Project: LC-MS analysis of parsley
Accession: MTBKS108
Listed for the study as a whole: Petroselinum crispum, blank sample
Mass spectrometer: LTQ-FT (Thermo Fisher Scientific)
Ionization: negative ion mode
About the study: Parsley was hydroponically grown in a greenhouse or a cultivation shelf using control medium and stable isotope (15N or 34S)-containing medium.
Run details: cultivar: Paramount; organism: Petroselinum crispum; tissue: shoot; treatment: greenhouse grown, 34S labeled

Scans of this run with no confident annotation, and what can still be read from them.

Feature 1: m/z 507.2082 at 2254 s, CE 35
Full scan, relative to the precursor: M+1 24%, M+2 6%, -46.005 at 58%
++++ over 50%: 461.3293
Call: Ion formula probably C22H35O13-. Another ion of the same compound would help confirm this. Some main peaks are unassigned, so the spectrum may be mixed.

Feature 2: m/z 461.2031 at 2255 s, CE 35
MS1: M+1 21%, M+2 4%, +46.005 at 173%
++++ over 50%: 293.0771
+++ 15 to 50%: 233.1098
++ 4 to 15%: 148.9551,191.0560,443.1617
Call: The ion is C21H33O11-. This scan alone may not settle the call. Some main peaks are unassigned, so the spectrum may be mixed.

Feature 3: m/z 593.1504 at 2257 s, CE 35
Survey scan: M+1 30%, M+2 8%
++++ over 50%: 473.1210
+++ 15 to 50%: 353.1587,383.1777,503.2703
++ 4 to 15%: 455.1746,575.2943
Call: Ion formula probably C27H29O15-. This scan alone may not settle the call. Some main peaks are unassigned, so the spectrum may be mixed.
